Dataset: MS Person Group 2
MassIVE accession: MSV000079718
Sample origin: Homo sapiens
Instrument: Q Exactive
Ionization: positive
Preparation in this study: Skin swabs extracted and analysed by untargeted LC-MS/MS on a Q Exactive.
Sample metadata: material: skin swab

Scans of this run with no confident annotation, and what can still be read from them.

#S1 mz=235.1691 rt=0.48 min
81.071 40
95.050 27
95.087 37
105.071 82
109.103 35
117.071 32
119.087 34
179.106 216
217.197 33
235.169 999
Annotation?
[M+H]+ of C15H22O2, probably 3,5-Ditert-butyl-4-hydroxybenzaldehyde, CC(C)(C)c1cc(C=O)cc(C(C)(C)C)c1O. A better scan would help confirm this. (p = 0.80).
Assigned peaks: 81.071 = C6H9+; 95.050 = C6H7O+; 105.071 = C8H9+; 117.071 = C9H9+; 179.106 = C11H15O2+ (*c1cc(C=O)cc(C(C)(C)C)c1O); 235.169 = C15H23O2+ precursor
Candidates for C15H22O2 [M+H]+, with the chance of each: 80% 3,5-Ditert-butyl-4-hydroxybenzaldehyde, CC(C)(C)c1cc(C=O)cc(C(C)(C)C)c1O; 20% none of these

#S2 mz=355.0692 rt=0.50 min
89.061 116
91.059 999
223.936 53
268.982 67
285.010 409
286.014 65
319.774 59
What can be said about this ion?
Reads as siloxane background ion. (p = 0.95)

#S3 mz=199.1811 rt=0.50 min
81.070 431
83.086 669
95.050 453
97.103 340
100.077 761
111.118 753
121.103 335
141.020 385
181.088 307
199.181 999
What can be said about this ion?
Tentative composition C11H23N2O+. Another ion of the same compound would help confirm this. Much of the strong signal is not assigned to this ion.

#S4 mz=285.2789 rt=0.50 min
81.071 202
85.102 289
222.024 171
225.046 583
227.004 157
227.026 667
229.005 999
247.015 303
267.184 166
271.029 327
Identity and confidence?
Tentative composition C18H37O2+. Much of the strong signal is not assigned to this ion.

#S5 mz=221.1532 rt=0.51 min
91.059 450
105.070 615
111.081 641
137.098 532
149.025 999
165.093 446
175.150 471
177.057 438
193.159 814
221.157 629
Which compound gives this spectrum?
The ion at 111.081 would be the monomer if this is a proton-bound dimer. Neutral losses: CO to 193.159. Low-mass fragments fit 111.081 C7H11O+, 105.070 C8H9+.

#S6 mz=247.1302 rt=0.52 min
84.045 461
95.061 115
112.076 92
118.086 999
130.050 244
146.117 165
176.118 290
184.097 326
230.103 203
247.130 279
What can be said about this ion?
Neutral losses: NH3 to 230.103. Low-mass fragments fit 146.117 C7H16NO2+, 130.050 C5H8NO3+, 118.086 C5H12NO2+, 112.076 C6H10NO+, 95.061 C5H7N2+, 84.045 C4H6NO+. Possible markers: 84.045 (glutamate or glutamine fragment).

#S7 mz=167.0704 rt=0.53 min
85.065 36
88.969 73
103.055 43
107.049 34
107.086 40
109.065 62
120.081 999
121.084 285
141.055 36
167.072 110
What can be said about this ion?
Low-mass fragments fit 109.065 C7H9O+.

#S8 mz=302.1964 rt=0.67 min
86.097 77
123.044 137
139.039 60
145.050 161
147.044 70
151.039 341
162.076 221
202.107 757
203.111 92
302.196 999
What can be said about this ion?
Tentative composition C15H28NO5+. (p = 0.56).
Assigned peaks: 86.097 = C5H12N+; 123.044 = C7H7O2+; 139.039 = C7H7O3+; 145.050 = C6H9O4+; 147.044 = C9H7O2+; 151.039 = C8H7O3+; 162.076 = C6H12NO4+; 202.107 = C9H16NO4+; 302.196 = C15H28NO5+ precursor
Candidates for C15H27NO5 [M+H]+, with the chance of each: 22% CC1(C)CC(O)CC(C)(C)N1CCOC(=O)CCC(=O)O; 8% CC1(C)CC(O)CC(C)(C)N1CCOC(=O)CCOC=O; 70% none of these

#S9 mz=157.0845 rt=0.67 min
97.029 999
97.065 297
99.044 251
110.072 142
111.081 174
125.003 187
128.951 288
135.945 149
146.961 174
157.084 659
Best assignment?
Low-mass fragments fit 111.081 C7H11O+, 110.072 C5H8N3+, 99.044 C5H7O2+, 97.065 C6H9O+, 97.029 C5H5O2+.

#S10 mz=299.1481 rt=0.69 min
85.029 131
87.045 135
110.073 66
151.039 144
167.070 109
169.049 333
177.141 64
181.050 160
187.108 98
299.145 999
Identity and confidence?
Low-mass fragments fit 87.045 C4H7O2+, 85.029 C4H5O2+.

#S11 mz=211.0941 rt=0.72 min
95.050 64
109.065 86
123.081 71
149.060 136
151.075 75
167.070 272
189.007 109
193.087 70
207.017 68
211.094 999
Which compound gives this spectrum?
No annotation.

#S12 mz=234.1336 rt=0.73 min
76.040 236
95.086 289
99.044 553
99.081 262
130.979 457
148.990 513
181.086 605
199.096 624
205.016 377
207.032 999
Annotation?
Composition C10H20NO5+; not identified further. (p = 0.97).
Assigned peaks: 95.086 = C7H11+; 99.044 = C5H7O2+; 99.081 = C6H11O+; 181.086 = C10H13O3+ loss of 2 H2O + NH3; 199.096 = C10H15O4+ loss of H2O + NH3

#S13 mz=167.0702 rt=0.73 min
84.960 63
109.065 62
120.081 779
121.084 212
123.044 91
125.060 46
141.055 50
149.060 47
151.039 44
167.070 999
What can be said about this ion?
Low-mass fragments fit 141.055 C7H9O3+, 125.060 C7H9O2+, 123.044 C7H7O2+, 109.065 C7H9O+.

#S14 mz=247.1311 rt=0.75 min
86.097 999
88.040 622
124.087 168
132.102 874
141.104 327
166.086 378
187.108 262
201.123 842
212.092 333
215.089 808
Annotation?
Low-mass fragments fit 124.087 C6H10N3+, 88.040 C3H6NO2+, 86.097 C5H12N+. Possible markers: 86.097 (leucine or isoleucine immonium).

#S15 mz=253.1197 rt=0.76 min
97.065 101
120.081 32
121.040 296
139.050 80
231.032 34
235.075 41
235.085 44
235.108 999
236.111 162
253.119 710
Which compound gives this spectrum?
Low-mass fragments fit 139.050 C6H7N2O2+, 97.065 C6H9O+.

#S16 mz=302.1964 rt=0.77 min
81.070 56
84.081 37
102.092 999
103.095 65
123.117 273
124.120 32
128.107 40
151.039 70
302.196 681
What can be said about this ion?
Tentatively CC1(C)CC(OC(=O)CCC(=O)O)CC(C)(C)N1CCO (C15H27NO5, [M+H]+). (p = 0.66).
Assigned peaks: 81.070 = C6H9+; 102.092 = C5H12NO+; 123.117 = C9H15+; 151.039 = C8H7O3+; 302.196 = C15H28NO5+ precursor
Candidates for C15H27NO5 [M+H]+, with the chance of each: 66% CC1(C)CC(OC(=O)CCC(=O)O)CC(C)(C)N1CCO; 5% CC1(C)CC(O)CC(C)(C)N1CCOC(=O)CCC(=O)O; 4% CCON1C(C)(C)CC(OC(=O)CCC(=O)O)CC1(C)C; 3% CC(O)N1C(C)(C)CC(OC(=O)CCC(=O)O)CC1(C)C; 22% none of these

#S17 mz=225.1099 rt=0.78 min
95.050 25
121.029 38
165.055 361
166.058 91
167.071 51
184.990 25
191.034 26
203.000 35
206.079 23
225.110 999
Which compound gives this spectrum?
Low-mass fragments fit 167.071 C9H11O3+.

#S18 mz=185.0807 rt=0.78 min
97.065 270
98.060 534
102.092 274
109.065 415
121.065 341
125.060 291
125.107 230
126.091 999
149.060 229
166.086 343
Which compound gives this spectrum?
Composition C9H13O4+; not identified further. (p = 0.96).
Assigned peaks: 97.065 = C6H9O+ loss of C3H4O3; 109.065 = C7H9O+ loss of C2H4O3; 121.065 = C8H9O+ loss of CH2O2 + H2O; 125.060 = C7H9O2+ loss of C2H4O2; 149.060 = C9H9O2+ loss of 2 H2O

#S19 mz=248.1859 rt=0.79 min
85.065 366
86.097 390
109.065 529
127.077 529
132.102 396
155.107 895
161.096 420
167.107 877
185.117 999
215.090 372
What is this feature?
Tentative composition C12H26NO4+. (p = 0.78).
Assigned peaks: 85.065 = C5H9O+; 109.065 = C7H9O+; 155.107 = C9H15O2+ loss of C3H11NO2; 167.107 = C10H15O2+ loss of C2H11NO2; 185.117 = C10H17O3+ loss of C2H9NO

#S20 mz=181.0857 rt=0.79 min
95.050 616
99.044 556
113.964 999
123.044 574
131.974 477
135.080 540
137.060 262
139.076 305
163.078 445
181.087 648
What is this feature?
Tentative composition C10H13O3+. (p = 0.67).
Assigned peaks: 95.050 = C6H7O+ loss of C4H6O2; 99.044 = C5H7O2+ loss of C5H6O; 123.044 = C7H7O2+ loss of C3H6O; 137.060 = C8H9O2+ loss of C2H4O; 139.076 = C8H11O2+ loss of C2H2O; 181.087 = C10H13O3+ precursor

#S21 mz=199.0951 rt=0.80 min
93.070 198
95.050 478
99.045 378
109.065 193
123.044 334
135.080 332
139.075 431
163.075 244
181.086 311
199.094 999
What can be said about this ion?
Neutral losses: H2O to 181.086, 2 H2O to 163.075. Low-mass fragments fit 123.044 C7H7O2+, 109.065 C7H9O+, 99.045 C5H7O2+, 95.050 C6H7O+, 93.070 C7H9+.

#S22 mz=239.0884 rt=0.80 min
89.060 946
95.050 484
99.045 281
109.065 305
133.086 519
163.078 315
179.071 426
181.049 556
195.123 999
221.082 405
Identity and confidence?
Low-mass fragments fit 133.086 C6H13O3+, 109.065 C7H9O+, 99.045 C5H7O2+, 95.050 C6H7O+, 89.060 C4H9O2+. Possible markers: 133.086 (polyethylene glycol unit), 89.060 (polyethylene glycol unit).

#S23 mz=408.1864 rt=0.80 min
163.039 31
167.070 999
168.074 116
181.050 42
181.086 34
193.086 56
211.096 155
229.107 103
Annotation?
Tentatively COc1cc(CC(O)CO)cc(OC)c1OC1OC(CO)C(O)C(O)C1O or a related isomer (C17H26O10, [M+NH4]+). (p = 0.53).
Assigned peaks: 167.070 = C9H11O3+; 181.050 = C9H9O4+; 193.086 = C11H13O3+; 211.096 = C11H15O4+; 229.107 = C11H17O5+
Candidates for C17H26O10 [M+NH4]+, with the chance of each: 53% COc1cc(CC(O)CO)cc(OC)c1OC1OC(CO)C(O)C(O)C1O; 10% Todatriol glucoside, COc1cc(CC(O)COC2OC(CO)C(O)C(O)C2O)cc(O)c1OC; 6% COc1cc(CC(O)COC2OC(CO)C(O)C(O)C2O)cc(OC)c1O; 31% none of these

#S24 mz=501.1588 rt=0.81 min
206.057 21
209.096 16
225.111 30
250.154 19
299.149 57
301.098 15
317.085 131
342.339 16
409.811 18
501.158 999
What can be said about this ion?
C20H30NaO13+; most likely C20H30O13 as [M+Na]+. No structure assigned. A better scan would help confirm this. (p = 0.89).
Assigned peaks: 206.057 = C11H10O4+•; 209.096 = C15H13O+; 225.111 = C12H17O4+; 299.149 = C15H23O6+; 317.085 = C11H18NaO9+; 501.158 = C20H30NaO13+ precursor

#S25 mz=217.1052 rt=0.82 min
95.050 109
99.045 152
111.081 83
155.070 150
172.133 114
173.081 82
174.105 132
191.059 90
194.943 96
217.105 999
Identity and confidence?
Low-mass fragments fit 173.081 C8H13O4+, 155.070 C8H11O3+.

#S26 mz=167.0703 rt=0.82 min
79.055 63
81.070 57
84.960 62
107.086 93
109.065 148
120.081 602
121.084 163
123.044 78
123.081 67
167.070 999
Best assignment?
Low-mass fragments fit 123.044 C7H7O2+, 109.065 C7H9O+, 107.086 C8H11+, 81.070 C6H9+, 79.055 C6H7+.

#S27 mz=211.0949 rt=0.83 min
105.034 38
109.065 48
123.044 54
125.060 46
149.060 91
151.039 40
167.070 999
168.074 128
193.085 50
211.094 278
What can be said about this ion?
Tentative composition C9H16NaO4+. This spectrum alone may not be enough to confirm it.

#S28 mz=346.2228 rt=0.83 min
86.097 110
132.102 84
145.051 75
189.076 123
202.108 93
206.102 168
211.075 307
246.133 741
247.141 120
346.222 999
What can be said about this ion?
C17H32NO6+; most likely C17H31NO6 as [M+H]+. No structure assigned. A better scan would help confirm this. (p = 0.84).
Assigned peaks: 86.097 = C5H12N+; 132.102 = C6H14NO2+; 145.051 = C9H7NO+•; 189.076 = C8H13O5+; 202.108 = C9H16NO4+; 206.102 = C8H16NO5+; 246.133 = C11H20NO5+; 346.222 = C17H32NO6+ precursor
Candidates for C17H31NO6 [M+H]+, with the chance of each: 13% CC1(C)CC(OC(=O)CCC(=O)OCCO)CC(C)(C)N1CCO (in silico); 4% CC1(C)CC(OCCOC(=O)CCC(=O)O)CC(C)(C)N1CCO (in silico); 83% none of these

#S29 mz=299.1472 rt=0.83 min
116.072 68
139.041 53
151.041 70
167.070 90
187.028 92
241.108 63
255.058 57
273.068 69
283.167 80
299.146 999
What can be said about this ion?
Tentative composition C13H24NaO6+. A better scan would help confirm this.

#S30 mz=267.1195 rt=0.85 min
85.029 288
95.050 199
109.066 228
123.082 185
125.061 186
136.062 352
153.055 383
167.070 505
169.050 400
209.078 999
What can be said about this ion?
Low-mass fragments fit 136.062 C5H6N5+. Possible markers: 136.062 (protonated adenine).

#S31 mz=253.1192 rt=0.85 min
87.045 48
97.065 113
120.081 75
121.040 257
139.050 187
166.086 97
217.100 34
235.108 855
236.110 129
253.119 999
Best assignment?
C12H17N2O4+; most likely C12H16N2O4 as [M+H]+. No structure assigned. (p = 0.76).
Assigned peaks: 87.045 = C4H7O2+; 97.065 = C6H9O+; 120.081 = C8H10N+; 121.040 = C6H5N2O+; 139.050 = C6H7N2O2+; 166.086 = C9H12NO2+ loss of C3H5NO2; 235.108 = C12H15N2O3+ loss of H2O; 253.119 = C12H17N2O4+ precursor

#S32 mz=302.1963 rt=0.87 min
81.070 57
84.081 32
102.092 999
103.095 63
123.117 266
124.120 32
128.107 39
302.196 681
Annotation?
Tentatively CC1(C)CC(OC(=O)CCC(=O)O)CC(C)(C)N1CCO (C15H27NO5, [M+H]+). (p = 0.66).
Assigned peaks: 81.070 = C6H9+; 102.092 = C5H12NO+; 123.117 = C9H15+; 302.196 = C15H28NO5+ precursor
Candidates for C15H27NO5 [M+H]+, with the chance of each: 66% CC1(C)CC(OC(=O)CCC(=O)O)CC(C)(C)N1CCO; 5% CC1(C)CC(O)CC(C)(C)N1CCOC(=O)CCC(=O)O; 4% CCON1C(C)(C)CC(OC(=O)CCC(=O)O)CC1(C)C; 3% CC(O)N1C(C)(C)CC(OC(=O)CCC(=O)O)CC1(C)C; 22% none of these

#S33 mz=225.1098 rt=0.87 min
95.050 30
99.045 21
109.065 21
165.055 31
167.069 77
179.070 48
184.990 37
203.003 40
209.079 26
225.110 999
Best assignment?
Tentative composition C10H18NaO4+. A better scan would help confirm this.

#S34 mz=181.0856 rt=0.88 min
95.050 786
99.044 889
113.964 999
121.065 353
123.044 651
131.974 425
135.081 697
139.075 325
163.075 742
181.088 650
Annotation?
Tentative composition C10H13O3+. (p = 0.67).
Assigned peaks: 95.050 = C6H7O+ loss of C4H6O2; 99.044 = C5H7O2+ loss of C5H6O; 121.065 = C8H9O+ loss of C2H4O2; 123.044 = C7H7O2+ loss of C3H6O; 139.075 = C8H11O2+ loss of C2H2O; 163.075 = C10H11O2+ loss of H2O; 181.088 = C10H13O3+ precursor
